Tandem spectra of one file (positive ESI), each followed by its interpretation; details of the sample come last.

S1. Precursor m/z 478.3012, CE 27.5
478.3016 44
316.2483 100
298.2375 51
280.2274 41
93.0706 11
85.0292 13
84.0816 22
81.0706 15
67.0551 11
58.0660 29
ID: Ion formula probably C23H44NO9+. Estimated probability 0.57.
Chance of each structure for C23H43NO9 [M+H]+: CCCCCCCCCCCCCC(=O)NC(COC1OC(CO)C(O)C(O)C1O)C(=O)O, p=0.19; none of these, p=0.81
Fragment ions: m/z 58.0660 C3H8N+; m/z 67.0551 C5H7+; m/z 81.0706 C6H9+; m/z 84.0816 C5H10N+; m/z 85.0292 C4H5O2+; m/z 93.0706 C7H9+; m/z 280.2274 C17H30NO2+; m/z 298.2375 C17H32NO3+; m/z 316.2483 C17H34NO4+; m/z 478.3016 precursor

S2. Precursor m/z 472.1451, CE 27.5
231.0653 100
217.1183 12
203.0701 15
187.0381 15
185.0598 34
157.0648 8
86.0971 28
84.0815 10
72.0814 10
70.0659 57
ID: Fragments with one fitting formula: 86.0971 C5H12N+, 72.0814 C4H10N+. Commonly read as 86.0971 (leucine or isoleucine immonium), though other structures fit. Formula: undetermined. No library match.

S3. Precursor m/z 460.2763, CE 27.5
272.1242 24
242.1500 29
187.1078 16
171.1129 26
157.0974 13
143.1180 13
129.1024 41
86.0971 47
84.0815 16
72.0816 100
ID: Likely formula C20H37N5O7 ([M+H]+, ion C20H38N5O7+). Estimated probability 0.78.
Fragment ions: m/z 72.0816 C4H10N+; m/z 84.0815 C5H10N+; m/z 86.0971 C5H12N+; m/z 129.1024 C6H13N2O+; m/z 143.1180 C7H15N2O+; m/z 157.0974 C7H13N2O2+; m/z 171.1129 C8H15N2O2+; m/z 187.1078 C8H15N2O3+; m/z 242.1500 C11H20N3O3+; m/z 272.1242 C11H18N3O5+

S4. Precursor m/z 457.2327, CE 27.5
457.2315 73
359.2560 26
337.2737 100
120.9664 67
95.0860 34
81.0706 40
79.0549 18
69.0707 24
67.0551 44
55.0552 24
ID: Ion formula C21H39NaO7P+; adduct and structure open. Estimated probability 0.97.
Fragment ions: m/z 55.0552 C4H7+; m/z 67.0551 C5H7+; m/z 69.0707 C5H9+; m/z 79.0549 C6H7+; m/z 81.0706 C6H9+; m/z 95.0860 C7H11+; m/z 359.2560 C21H36NaO3+; m/z 457.2315 precursor

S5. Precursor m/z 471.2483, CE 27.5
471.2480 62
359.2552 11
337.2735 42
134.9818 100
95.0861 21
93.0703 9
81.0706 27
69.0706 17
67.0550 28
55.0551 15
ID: [M+Na]+ of C22H41O7P; a weak lead is CCCCCC=CCC=CCCCCCCCC(=O)OCC(O)COP(=O)(O)OC or something close to it. Estimated probability 0.57.
Chance of each structure for C22H41O7P [M+Na]+: CCCCCC=CCC=CCCCCCCCC(=O)OCC(O)COP(=O)(O)OC, p=0.57; CCCCCC=CCC=CCCCCCCCC(=O)OC(CO)COP(=O)(O)OC (in silico), p=0.04; none of these, p=0.39
Fragment ions: m/z 55.0551 C4H7+; m/z 67.0550 C5H7+; m/z 69.0706 C5H9+; m/z 81.0706 C6H9+; m/z 93.0703 C7H9+; m/z 95.0861 C7H11+; m/z 134.9818 CH5NaO4P+; m/z 337.2735 C21H37O3+; m/z 471.2480 precursor

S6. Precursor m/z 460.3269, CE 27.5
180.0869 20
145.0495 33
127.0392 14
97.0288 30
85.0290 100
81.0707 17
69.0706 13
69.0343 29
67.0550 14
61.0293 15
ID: Ion formula probably C24H46NO7+. Estimated probability 0.83.
Fragment ions: m/z 61.0293 C2H5O2+; m/z 67.0550 C5H7+; m/z 69.0343 C4H5O+; m/z 69.0706 C5H9+; m/z 81.0707 C6H9+; m/z 85.0290 C4H5O2+; m/z 97.0288 C5H5O2+; m/z 127.0392 C6H7O3+; m/z 145.0495 C6H9O4+; m/z 180.0869 C6H14NO5+

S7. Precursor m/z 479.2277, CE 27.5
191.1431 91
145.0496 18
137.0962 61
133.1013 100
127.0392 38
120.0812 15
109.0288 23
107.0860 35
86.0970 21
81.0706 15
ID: Fragments with one fitting formula: 145.0496 C6H9O4+, 137.0962 C9H13O+, 133.1013 C10H13+, 127.0392 C6H7O3+, 120.0812 C8H10N+, 109.0288 C6H5O2+, 107.0860 C8H11+, 86.0970 C5H12N+, 81.0706 C6H9+. Commonly read as 120.0812 (phenylalanine immonium), 86.0970 (leucine or isoleucine immonium), though other structures fit. Formula: undetermined. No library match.

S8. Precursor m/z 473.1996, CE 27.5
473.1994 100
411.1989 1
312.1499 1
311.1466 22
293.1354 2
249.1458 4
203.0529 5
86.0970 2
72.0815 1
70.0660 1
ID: Precursor loses C6H10O5 to 311.1466. Fragments with one fitting formula: 86.0970 C5H12N+. Formula: undetermined. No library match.

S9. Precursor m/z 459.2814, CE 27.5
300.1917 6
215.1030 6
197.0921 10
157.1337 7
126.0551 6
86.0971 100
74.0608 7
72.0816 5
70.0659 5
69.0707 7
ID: Likely formula C21H38N4O7 ([M+H]+, ion C21H39N4O7+). Estimated probability 0.84.
Fragment ions: m/z 69.0707 C5H9+; m/z 70.0659 C4H8N+; m/z 72.0816 C4H10N+; m/z 74.0608 C3H8NO+; m/z 86.0971 C5H12N+; m/z 126.0551 C6H8NO2+; m/z 157.1337 C8H17N2O+; m/z 197.0921 C9H13N2O3+; m/z 215.1030 C9H15N2O4+; m/z 300.1917 C14H26N3O4+

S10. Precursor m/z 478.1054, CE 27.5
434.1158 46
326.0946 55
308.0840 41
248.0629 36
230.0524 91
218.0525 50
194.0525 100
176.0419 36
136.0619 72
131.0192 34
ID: Precursor loses CO2 to 434.1158. Fragments with one fitting formula: 136.0619 C5H6N5+. Commonly read as 136.0619 (protonated adenine), though other structures fit. Ranked ion formulas (unconfirmed): C15H20N5O13+ (score 0.27, explains 86%). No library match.

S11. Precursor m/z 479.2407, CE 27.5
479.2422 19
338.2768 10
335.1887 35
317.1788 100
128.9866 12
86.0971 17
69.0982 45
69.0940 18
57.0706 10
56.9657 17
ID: Fragments with one fitting formula: 86.0971 C5H12N+. Commonly read as 86.0971 (leucine or isoleucine immonium), though other structures fit. Formula: undetermined. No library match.

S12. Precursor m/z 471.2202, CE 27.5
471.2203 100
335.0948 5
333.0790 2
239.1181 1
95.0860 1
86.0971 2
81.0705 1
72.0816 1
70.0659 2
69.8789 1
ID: Fragments with one fitting formula: 95.0860 C7H11+, 86.0971 C5H12N+, 81.0705 C6H9+. Commonly read as 86.0971 (leucine or isoleucine immonium), though other structures fit. Formula: undetermined. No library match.

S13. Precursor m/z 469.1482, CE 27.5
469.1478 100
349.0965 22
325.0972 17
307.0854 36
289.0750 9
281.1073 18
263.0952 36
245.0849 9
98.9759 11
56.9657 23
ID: Formula: undetermined. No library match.

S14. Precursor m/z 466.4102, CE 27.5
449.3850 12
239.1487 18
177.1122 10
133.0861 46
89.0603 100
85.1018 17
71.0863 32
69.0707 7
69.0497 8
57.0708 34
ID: [M+NH4]+ of C25H52O6; a weak lead is CCCCCCCCCCCCCCCOCCOCCOCCOCCOCCO or something close to it. Estimated probability 0.54.
Chance of each structure for C25H52O6 [M+NH4]+: CCCCCCCCCCCCCCCOCCOCCOCCOCCOCCO, p=0.54; none of these, p=0.46
Fragment ions: m/z 57.0708 C4H9+; m/z 69.0707 C5H9+; m/z 71.0863 C5H11+; m/z 85.1018 C6H13+; m/z 239.1487 C10H23O6+; m/z 449.3850 C25H53O6+

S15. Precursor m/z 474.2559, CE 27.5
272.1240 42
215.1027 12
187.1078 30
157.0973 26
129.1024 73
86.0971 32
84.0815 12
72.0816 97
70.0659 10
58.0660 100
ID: Ion formula probably C20H36N5O8+. This spectrum alone may not be enough to confirm it. Estimated probability 0.72.
Fragment ions: m/z 58.0660 C3H8N+; m/z 70.0659 C4H8N+; m/z 72.0816 C4H10N+; m/z 84.0815 C5H10N+; m/z 86.0971 C5H12N+; m/z 129.1024 C6H13N2O+; m/z 157.0973 C7H13N2O2+; m/z 187.1078 C8H15N2O3+; m/z 215.1027 C9H15N2O4+; m/z 272.1240 C11H18N3O5+

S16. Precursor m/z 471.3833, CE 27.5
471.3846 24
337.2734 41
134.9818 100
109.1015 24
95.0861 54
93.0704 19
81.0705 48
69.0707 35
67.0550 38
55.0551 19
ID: Likely formula C31H50O3 ([M+H]+, ion C31H51O3+). Estimated probability 0.86.
Fragment ions: m/z 55.0551 C4H7+; m/z 67.0550 C5H7+; m/z 69.0707 C5H9+; m/z 81.0705 C6H9+; m/z 93.0704 C7H9+; m/z 95.0861 C7H11+; m/z 109.1015 C8H13+; m/z 337.2734 C21H37O3+; m/z 471.3846 precursor

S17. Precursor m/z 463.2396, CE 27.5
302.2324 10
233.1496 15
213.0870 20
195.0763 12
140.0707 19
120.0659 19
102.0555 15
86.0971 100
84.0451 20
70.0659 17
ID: Likely formula C19H34N4O9 ([M+H]+, ion C19H35N4O9+). Estimated probability 0.88.
Chance of each structure for C19H34N4O9 [M+H]+: CC(C)CC(NC(=O)C(CCC(=O)O)NC(=O)C(N)C(C)O)C(=O)NC(C(=O)O)C(C)O (in silico), p=0.08; CCC(C)C(NC(=O)C(CCC(=O)O)NC(=O)C(N)C(C)O)C(=O)NC(C(=O)O)C(C)O (in silico), p=0.04; none of these, p=0.88
Fragment ions: m/z 70.0659 C4H8N+; m/z 84.0451 C4H6NO+; m/z 86.0971 C5H12N+; m/z 102.0555 C4H8NO2+; m/z 120.0659 C4H10NO3+; m/z 140.0707 C7H10NO2+; m/z 195.0763 C9H11N2O3+; m/z 213.0870 C9H13N2O4+; m/z 233.1496 C10H21N2O4+; m/z 302.2324 C16H32NO4+

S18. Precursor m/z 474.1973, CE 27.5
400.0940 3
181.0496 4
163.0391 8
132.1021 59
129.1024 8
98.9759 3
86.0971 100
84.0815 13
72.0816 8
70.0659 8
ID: Ion formula probably C21H32NO11+. Estimated probability 0.83.
Fragment ions: m/z 70.0659 C4H8N+; m/z 72.0816 C4H10N+; m/z 84.0815 C5H10N+; m/z 86.0971 C5H12N+; m/z 132.1021 C6H14NO2+; m/z 163.0391 C9H7O3+

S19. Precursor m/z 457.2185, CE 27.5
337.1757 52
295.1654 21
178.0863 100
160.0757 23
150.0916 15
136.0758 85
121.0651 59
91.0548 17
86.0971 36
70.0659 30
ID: Likely formula C21H32N2O9 ([M+H]+, ion C21H33N2O9+). Estimated probability 0.73.
Fragment ions: m/z 70.0659 C4H8N+; m/z 86.0971 C5H12N+; m/z 91.0548 C7H7+; m/z 121.0651 C8H9O+; m/z 136.0758 C8H10NO+; m/z 150.0916 C9H12NO+; m/z 160.0757 C10H10NO+; m/z 178.0863 C10H12NO2+; m/z 295.1654 C15H23N2O4+; m/z 337.1757 C17H25N2O5+

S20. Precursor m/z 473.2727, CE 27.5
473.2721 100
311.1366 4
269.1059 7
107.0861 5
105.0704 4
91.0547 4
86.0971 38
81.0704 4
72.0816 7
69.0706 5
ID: Fragments with one fitting formula: 107.0861 C8H11+, 105.0704 C8H9+, 91.0547 C7H7+, 86.0971 C5H12N+, 81.0704 C6H9+. Commonly read as 86.0971 (leucine or isoleucine immonium), though other structures fit. Formula: undetermined. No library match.

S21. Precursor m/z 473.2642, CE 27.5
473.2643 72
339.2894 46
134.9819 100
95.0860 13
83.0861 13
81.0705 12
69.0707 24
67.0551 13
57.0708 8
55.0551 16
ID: [M+Na]+ of C22H43O7P; a weak lead is CCCCCCCCC=CCCCCCCCC(=O)OCC(O)COP(=O)(O)OC or something close to it. Estimated probability 0.51.
Chance of each structure for C22H43O7P [M+Na]+: CCCCCCCCC=CCCCCCCCC(=O)OCC(O)COP(=O)(O)OC, p=0.36; CCCCCCCCC=CCCCCCCCC(=O)OC(CO)COP(=O)(O)OC, p=0.16; none of these, p=0.48
Fragment ions: m/z 55.0551 C4H7+; m/z 57.0708 C4H9+; m/z 67.0551 C5H7+; m/z 69.0707 C5H9+; m/z 81.0705 C6H9+; m/z 83.0861 C6H11+; m/z 95.0860 C7H11+; m/z 134.9819 CH5NaO4P+; m/z 339.2894 C21H39O3+; m/z 473.2643 precursor

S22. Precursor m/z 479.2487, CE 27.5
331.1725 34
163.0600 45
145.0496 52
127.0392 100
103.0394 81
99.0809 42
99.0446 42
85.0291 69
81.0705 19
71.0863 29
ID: Fragments with one fitting formula: 145.0496 C6H9O4+, 127.0392 C6H7O3+, 103.0394 C4H7O3+, 99.0809 C6H11O+, 99.0446 C5H7O2+, 85.0291 C4H5O2+, 81.0705 C6H9+. Formula: undetermined. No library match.

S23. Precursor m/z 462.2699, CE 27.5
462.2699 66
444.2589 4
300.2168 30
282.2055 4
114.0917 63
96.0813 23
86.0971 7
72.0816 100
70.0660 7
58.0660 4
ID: Precursor loses C6H10O5 to 300.2168. Fragments with one fitting formula: 114.0917 C6H12NO+, 96.0813 C6H10N+, 86.0971 C5H12N+. Formula: undetermined. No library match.

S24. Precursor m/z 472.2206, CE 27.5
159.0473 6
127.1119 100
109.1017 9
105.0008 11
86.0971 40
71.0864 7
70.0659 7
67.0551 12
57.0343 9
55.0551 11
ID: Fragments with one fitting formula: 127.1119 C8H15O+, 109.1017 C8H13+, 86.0971 C5H12N+. Commonly read as 86.0971 (leucine or isoleucine immonium), though other structures fit. Formula: undetermined. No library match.

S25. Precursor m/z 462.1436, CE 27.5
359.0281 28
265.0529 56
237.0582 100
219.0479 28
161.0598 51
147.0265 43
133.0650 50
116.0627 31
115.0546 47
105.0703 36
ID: Fragments with one fitting formula: 115.0546 C9H7+, 105.0703 C8H9+. Formula: undetermined. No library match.

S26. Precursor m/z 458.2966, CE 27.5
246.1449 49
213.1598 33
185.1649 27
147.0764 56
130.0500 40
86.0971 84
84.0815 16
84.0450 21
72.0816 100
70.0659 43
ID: Fragments with one fitting formula: 147.0764 C5H11N2O3+, 130.0500 C5H8NO3+, 86.0971 C5H12N+, 84.0815 C5H10N+, 84.0450 C4H6NO+. Commonly read as 86.0971 (leucine or isoleucine immonium), 84.0815 (lysine or pipecolate immonium), 84.0450 (glutamate or glutamine fragment), though other structures fit. Formula: undetermined. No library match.

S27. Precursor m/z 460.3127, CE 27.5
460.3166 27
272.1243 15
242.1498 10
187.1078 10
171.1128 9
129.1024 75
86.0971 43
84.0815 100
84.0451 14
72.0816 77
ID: Likely formula C21H41N5O6 ([M+H]+, ion C21H42N5O6+). Estimated probability 0.86.
Chance of each structure for C21H41N5O6 [M+H]+: CC(C)CC(NC(=O)C(NC(=O)C(N)CCCCN)C(C)C)C(=O)NC(C(=O)O)C(C)O (in silico), p=0.08; CCC(C)C(NC(=O)C(NC(=O)C(N)CCCCN)C(C)C)C(=O)NC(C(=O)O)C(C)O (in silico), p=0.03; none of these, p=0.89
Fragment ions: m/z 72.0816 C4H10N+; m/z 84.0451 C4H6NO+; m/z 84.0815 C5H10N+; m/z 86.0971 C5H12N+; m/z 129.1024 C6H13N2O+; m/z 171.1128 C8H15N2O2+; m/z 187.1078 C8H15N2O3+; m/z 242.1498 C11H20N3O3+; m/z 272.1243 C11H18N3O5+; m/z 460.3166 precursor

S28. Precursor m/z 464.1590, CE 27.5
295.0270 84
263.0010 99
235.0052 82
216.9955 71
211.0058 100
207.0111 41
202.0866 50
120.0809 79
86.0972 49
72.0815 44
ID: Fragments with one fitting formula: 120.0809 C8H10N+. Commonly read as 120.0809 (phenylalanine immonium), though other structures fit. Formula: undetermined. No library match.

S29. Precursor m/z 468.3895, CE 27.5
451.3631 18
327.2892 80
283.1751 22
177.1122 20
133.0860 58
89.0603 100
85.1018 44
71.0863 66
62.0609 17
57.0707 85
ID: [M+NH4]+ of C24H50O7; a weak lead is Hexaethylene glycol monododecyl ether, CCCCCCCCCCCCOCCOCCOCCOCCOCCOCCO or something close to it. Estimated probability 0.54.
Chance of each structure for C24H50O7 [M+NH4]+: Hexaethylene glycol monododecyl ether, CCCCCCCCCCCCOCCOCCOCCOCCOCCOCCO, p=0.54; none of these, p=0.46
Fragment ions: m/z 57.0707 C4H9+; m/z 71.0863 C5H11+; m/z 85.1018 C6H13+; m/z 283.1751 C12H27O7+; m/z 451.3631 C24H51O7+

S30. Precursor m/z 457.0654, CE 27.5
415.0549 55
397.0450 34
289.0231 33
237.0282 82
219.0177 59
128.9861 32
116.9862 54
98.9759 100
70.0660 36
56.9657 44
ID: Precursor loses C2H2O to 415.0549, C2H4O2 to 397.0450. Formula: undetermined. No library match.

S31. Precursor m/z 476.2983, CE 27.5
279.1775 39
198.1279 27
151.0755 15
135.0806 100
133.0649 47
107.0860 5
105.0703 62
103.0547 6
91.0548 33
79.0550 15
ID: Fragments with one fitting formula: 135.0806 C9H11O+, 105.0703 C8H9+, 103.0547 C8H7+, 91.0548 C7H7+. Commonly read as 91.0548 (benzyl or tropylium), though other structures fit. Formula: undetermined. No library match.

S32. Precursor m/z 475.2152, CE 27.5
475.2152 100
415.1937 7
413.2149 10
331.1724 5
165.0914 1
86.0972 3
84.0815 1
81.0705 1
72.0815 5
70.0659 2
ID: Precursor loses C2H4O2 to 415.1937. Fragments with one fitting formula: 165.0914 C10H13O2+, 84.0815 C5H10N+, 81.0705 C6H9+. Formula: undetermined. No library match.

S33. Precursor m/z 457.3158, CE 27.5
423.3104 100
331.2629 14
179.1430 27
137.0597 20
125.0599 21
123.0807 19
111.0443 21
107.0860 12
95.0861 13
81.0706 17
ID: Ion formula probably C25H45O7+. Estimated probability 0.76.
Fragment ions: m/z 81.0706 C6H9+; m/z 95.0861 C7H11+; m/z 107.0860 C8H11+; m/z 111.0443 C6H7O2+; m/z 123.0807 C8H11O+; m/z 125.0599 C7H9O2+; m/z 137.0597 C8H9O2+; m/z 179.1430 C12H19O+; m/z 331.2629 C22H35O2+

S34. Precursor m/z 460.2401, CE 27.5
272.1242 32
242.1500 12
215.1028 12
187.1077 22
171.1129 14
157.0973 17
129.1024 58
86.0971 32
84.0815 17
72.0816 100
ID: Ion formula probably C19H34N5O8+. Estimated probability 0.59.
Chance of each structure for C19H33N5O8 [M+H]+: CC(NC(=O)C(NC(=O)CNC(=O)C(NC(=O)C(N)CC(=O)O)C(C)C)C(C)C)C(=O)O (in silico), p=0.11; none of these, p=0.89
Fragment ions: m/z 72.0816 C4H10N+; m/z 84.0815 C5H10N+; m/z 86.0971 C5H12N+; m/z 129.1024 C6H13N2O+; m/z 157.0973 C7H13N2O2+; m/z 171.1129 C8H15N2O2+; m/z 187.1077 C8H15N2O3+; m/z 215.1028 C9H15N2O4+; m/z 242.1500 C11H20N3O3+; m/z 272.1242 C11H18N3O5+
